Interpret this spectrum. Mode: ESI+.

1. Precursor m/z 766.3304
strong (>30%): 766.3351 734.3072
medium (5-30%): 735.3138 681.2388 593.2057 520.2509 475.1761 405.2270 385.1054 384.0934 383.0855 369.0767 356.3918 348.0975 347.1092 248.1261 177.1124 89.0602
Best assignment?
Ion formula probably C41H49N3NaO10+. Class: Macrolactams. (p = 0.65). RT = 4.7 min.
Ranked candidates for C41H49N3O10 [M+Na]+: COC1C=COC2(C)Oc3c(C)c(O)c4c(O)c(c5c(nc6cc(C)ccn65)c4c3C2=O)NC(=O)C(C)=CC=CC(C)C(O)C(C)C(O)C(C)C(O)C1C 0.38; none of these 0.62
Peaks: 766.3351 = C41H49N3NaO10+ precursor; 735.3138 = C40H46N3NaO9+•; 734.3072 = C40H45N3NaO9+ loss of CH4O; 681.2388 = C36H38N2NaO10+ loss of C5H11N; 593.2057 = C33H32NNaO8+•; 369.0767 = C23H13O5+; 248.1261 = C12H19NNaO3+

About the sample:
Organism or sample type: Homo sapiens
Instrument: maXis impact HD
Preparation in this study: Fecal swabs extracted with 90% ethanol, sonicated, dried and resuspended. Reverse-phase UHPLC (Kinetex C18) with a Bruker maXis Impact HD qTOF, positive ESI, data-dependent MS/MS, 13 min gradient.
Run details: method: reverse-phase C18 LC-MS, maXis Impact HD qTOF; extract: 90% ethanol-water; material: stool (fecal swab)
Study: American Gut Phase 1 - Metabolomics
Keywords: human, stool, fecal, metabolome
Repository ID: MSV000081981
